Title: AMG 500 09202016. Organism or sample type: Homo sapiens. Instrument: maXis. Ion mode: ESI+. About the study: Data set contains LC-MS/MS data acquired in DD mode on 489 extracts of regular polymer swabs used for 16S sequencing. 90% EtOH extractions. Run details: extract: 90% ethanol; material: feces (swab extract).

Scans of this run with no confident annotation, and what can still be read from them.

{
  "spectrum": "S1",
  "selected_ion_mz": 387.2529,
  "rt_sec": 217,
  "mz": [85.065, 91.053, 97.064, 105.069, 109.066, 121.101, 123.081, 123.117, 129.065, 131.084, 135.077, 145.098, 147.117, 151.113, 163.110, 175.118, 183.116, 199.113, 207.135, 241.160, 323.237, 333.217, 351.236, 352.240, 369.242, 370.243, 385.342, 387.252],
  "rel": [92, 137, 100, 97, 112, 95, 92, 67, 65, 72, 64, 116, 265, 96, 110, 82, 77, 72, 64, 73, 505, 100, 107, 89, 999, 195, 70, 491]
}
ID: Tentatively 3,12-Dioxochol-4-en-24-oic Acid, CC(CCC(=O)O)C1CCC2C3CCC4=CC(=O)CCC4(C)C3CC(=O)C12C (C24H34O4, [M+H]+). This scan alone may not settle the call. (p = 0.52).
Peak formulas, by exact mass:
91.053 C7H7+
97.064 C6H9O+
105.069 C8H9+
121.101 C9H13+
123.117 C9H15+
131.084 C10H11+
147.117 C11H15+
163.110 C11H15O+
183.116 C14H15+
369.242 C24H33O3+ (loss of H2O)
387.252 precursor
Ranked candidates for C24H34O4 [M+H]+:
3,12-Dioxochol-4-en-24-oic Acid, CC(CCC(=O)O)C1CCC2C3CCC4=CC(=O)CCC4(C)C3CC(=O)C12C (0.52)
CC12CCC(=O)C=C1CCC1C2CCC2(C)C1C1CCC1C2(O)CCC(=O)O (0.10)
other (0.38)

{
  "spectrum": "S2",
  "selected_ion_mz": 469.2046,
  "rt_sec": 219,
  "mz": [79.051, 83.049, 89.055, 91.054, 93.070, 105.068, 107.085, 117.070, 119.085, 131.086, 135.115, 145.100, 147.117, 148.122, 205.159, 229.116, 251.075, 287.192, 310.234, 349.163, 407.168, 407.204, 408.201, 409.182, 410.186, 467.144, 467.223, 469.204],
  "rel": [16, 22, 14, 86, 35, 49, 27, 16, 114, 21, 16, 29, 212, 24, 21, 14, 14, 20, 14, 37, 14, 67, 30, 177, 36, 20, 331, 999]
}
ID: C21H34NaO10+; most likely C21H34O10 as [M+Na]+. No structure assigned. Another ion of the same compound would help confirm this. (p = 0.71).
Peak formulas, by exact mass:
83.049 C5H7O+
91.054 C7H7+
93.070 C7H9+
107.085 C8H11+
117.070 C9H9+
119.085 C9H11+
145.100 C11H13+
147.117 C11H15+
251.075 C9H15O8+
349.163 C19H25O6+
409.182 C19H30NaO8+ (loss of C2H4O2)
469.204 precursor

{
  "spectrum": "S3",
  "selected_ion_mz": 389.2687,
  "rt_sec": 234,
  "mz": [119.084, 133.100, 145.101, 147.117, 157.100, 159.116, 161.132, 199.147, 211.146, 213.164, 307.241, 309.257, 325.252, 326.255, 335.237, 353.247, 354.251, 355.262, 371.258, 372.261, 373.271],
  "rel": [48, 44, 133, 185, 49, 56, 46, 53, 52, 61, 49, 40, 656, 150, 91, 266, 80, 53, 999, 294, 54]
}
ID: The ion is C24H37O4+.

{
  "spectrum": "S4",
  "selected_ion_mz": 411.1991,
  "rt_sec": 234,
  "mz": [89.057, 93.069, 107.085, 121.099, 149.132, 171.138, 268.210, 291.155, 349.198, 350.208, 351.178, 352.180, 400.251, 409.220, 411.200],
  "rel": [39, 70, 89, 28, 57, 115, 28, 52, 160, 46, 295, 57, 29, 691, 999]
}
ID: C19H32NaO8+; most likely C19H32O8 as [M+Na]+. No structure assigned.

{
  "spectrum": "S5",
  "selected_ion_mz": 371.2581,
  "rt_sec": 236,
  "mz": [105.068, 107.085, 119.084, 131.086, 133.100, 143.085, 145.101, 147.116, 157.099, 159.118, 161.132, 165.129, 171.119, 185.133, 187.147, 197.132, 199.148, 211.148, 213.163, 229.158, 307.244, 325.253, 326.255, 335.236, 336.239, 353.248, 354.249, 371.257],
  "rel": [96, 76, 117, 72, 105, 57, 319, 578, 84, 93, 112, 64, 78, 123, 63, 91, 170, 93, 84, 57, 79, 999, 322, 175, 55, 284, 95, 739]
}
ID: The ion is C24H35O3+. This scan alone may not settle the call.

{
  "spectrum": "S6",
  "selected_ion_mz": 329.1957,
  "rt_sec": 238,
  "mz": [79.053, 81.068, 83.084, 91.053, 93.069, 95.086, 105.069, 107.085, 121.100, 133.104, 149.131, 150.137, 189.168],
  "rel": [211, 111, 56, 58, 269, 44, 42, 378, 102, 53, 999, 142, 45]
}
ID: C17H29O6+; most likely C17H28O6 as [M+H]+. No structure assigned. (p = 0.87).
Peak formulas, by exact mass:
79.053 C6H7+
83.084 C6H11+
91.053 C7H7+
93.069 C7H9+
105.069 C8H9+
107.085 C8H11+
121.100 C9H13+
149.131 C11H17+

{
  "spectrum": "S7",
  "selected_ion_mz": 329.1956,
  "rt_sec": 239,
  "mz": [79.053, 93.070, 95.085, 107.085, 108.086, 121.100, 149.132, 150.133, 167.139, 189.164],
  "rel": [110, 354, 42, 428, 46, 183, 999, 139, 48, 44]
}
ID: C17H29O6+; most likely C17H28O6 as [M+H]+. No structure assigned. (p = 0.88).
Peak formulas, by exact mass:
79.053 C6H7+
93.070 C7H9+
95.085 C7H11+
107.085 C8H11+
121.100 C9H13+
149.132 C11H17+

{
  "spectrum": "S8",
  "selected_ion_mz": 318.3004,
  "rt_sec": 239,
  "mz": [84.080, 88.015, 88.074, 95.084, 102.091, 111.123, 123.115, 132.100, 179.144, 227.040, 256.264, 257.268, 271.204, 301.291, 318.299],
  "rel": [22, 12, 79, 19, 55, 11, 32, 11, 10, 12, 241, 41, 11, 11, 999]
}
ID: Best ion formula, uncertain: C18H40NO3+.

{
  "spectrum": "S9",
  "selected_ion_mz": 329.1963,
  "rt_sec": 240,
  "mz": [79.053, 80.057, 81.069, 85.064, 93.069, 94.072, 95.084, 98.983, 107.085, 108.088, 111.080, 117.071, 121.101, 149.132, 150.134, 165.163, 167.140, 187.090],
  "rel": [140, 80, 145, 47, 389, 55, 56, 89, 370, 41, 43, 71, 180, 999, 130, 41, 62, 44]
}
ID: C17H29O6+; most likely C17H28O6 as [M+H]+. No structure assigned. (p = 0.86).
Peak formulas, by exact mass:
79.053 C6H7+
81.069 C6H9+
85.064 C5H9O+
93.069 C7H9+
107.085 C8H11+
111.080 C7H11O+
121.101 C9H13+
149.132 C11H17+
165.163 C12H21+

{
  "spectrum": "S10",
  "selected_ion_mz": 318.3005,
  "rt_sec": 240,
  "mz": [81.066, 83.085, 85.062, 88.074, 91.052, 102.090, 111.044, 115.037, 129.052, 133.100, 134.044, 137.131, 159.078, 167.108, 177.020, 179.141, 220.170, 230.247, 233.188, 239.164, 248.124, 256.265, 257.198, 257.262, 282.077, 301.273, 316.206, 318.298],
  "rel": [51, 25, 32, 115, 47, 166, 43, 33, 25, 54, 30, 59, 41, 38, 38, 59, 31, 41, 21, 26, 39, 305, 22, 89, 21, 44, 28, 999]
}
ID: Best ion formula, uncertain: C18H40NO3+.

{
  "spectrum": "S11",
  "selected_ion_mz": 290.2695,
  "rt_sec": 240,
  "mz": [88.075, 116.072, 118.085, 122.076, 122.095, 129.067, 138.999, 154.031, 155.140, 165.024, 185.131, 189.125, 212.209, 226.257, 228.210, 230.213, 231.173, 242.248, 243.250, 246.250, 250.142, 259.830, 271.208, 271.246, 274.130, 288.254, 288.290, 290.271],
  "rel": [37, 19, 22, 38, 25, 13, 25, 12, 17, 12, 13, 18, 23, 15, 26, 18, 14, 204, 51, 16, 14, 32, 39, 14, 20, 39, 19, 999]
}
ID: Low-mass fragments fit 88.075 C4H10NO+.

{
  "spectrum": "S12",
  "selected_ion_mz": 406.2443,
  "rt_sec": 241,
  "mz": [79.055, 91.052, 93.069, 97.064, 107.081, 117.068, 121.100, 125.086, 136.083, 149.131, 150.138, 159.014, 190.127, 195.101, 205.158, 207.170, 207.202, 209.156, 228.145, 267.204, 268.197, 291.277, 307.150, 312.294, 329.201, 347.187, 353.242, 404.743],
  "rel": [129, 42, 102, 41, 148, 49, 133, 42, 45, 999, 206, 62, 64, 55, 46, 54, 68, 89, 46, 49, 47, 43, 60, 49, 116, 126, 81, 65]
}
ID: Best ion formula, uncertain: C19H36NO8+. Another ion of the same compound would help confirm this. (p = 0.51).
Peak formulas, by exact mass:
79.055 C6H7+
93.069 C7H9+
97.064 C6H9O+
121.100 C9H13+
149.131 C11H17+
195.101 C11H15O3+
205.158 C14H21O+

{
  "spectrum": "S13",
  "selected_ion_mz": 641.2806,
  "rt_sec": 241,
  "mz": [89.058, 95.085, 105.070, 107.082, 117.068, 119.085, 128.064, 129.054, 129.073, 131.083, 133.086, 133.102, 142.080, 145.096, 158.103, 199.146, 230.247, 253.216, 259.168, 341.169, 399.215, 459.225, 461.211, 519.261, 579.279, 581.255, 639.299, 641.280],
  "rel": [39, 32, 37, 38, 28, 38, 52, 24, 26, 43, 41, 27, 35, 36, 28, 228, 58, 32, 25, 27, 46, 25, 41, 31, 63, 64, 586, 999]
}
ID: Low-mass fragments fit 145.096 C6H13N2O2+, 133.086 C6H13O3+, 119.085 C9H11+, 105.070 C8H9+, 95.085 C7H11+.

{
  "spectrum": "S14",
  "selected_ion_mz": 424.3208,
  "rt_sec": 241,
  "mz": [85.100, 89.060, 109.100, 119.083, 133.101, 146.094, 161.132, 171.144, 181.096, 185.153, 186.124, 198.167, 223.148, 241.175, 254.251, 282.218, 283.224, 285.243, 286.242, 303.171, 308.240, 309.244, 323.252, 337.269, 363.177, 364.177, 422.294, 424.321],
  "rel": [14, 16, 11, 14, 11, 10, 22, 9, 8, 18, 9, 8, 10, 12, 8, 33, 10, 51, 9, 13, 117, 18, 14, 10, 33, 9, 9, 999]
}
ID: Low-mass fragments fit 161.132 C12H17+, 133.101 C10H13+, 89.060 C4H9O2+.

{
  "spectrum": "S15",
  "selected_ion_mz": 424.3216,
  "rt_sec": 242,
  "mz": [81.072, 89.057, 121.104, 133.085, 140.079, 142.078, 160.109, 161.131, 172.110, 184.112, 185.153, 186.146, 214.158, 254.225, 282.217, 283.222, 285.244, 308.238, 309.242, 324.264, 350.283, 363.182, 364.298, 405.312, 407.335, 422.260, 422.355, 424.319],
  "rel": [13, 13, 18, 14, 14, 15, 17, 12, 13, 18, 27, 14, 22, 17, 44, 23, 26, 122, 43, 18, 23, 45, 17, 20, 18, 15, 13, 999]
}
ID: Mass differences fit C2H4O2 to 364.298. Low-mass fragments fit 161.131 C12H17+.

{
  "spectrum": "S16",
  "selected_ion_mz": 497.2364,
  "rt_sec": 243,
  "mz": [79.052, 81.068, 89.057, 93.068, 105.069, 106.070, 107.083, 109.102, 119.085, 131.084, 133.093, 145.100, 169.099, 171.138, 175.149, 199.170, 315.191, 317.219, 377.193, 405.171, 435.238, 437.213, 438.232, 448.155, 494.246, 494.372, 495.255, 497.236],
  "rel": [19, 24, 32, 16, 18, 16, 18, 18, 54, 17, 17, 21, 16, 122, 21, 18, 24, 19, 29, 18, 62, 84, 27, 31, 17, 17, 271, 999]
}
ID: Best ion formula, uncertain: C23H38NaO10+. This scan alone may not settle the call.

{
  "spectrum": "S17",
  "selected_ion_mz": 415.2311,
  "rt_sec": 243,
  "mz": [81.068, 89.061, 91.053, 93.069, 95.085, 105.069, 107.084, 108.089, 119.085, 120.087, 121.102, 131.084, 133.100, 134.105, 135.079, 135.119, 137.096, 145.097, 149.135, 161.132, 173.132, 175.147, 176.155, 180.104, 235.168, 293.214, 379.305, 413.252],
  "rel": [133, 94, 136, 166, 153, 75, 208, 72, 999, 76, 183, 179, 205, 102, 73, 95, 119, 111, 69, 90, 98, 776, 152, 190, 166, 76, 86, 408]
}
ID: C21H35O8+; most likely C21H34O8 as [M+H]+. No structure assigned. (p = 0.82).
Peak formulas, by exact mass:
91.053 C7H7+
93.069 C7H9+
95.085 C7H11+
105.069 C8H9+
107.084 C8H11+
119.085 C9H11+
131.084 C10H11+
133.100 C10H13+
135.079 C9H11O+
137.096 C9H13O+
161.132 C12H17+
173.132 C13H17+
175.147 C13H19+
176.155 C13H20+•
235.168 C15H23O2+
Ranked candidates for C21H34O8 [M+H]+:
CC(=O)OC(C)C=CC1=C(C)CC(OC2OC(CO)C(O)C(O)C2O)CC1(C)C (in silico) (0.11)
other (0.89)

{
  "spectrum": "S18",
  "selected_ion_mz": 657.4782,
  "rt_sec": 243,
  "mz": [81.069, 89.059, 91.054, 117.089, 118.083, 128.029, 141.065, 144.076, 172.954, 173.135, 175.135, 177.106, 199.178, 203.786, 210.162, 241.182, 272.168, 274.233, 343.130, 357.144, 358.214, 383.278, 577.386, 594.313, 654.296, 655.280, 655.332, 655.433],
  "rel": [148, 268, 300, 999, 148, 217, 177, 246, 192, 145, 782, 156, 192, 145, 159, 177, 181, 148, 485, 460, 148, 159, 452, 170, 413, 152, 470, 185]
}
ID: Best ion formula, uncertain: C33H69O12+. This scan alone may not settle the call. Some main peaks are unassigned, so the spectrum may be mixed.

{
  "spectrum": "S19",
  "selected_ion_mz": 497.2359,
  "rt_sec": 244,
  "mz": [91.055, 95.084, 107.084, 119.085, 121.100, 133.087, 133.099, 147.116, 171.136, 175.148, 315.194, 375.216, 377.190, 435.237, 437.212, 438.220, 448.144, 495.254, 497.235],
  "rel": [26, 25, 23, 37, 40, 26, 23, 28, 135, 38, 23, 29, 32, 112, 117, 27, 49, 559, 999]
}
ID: Best ion formula, uncertain: C23H38NaO10+. This scan alone may not settle the call.
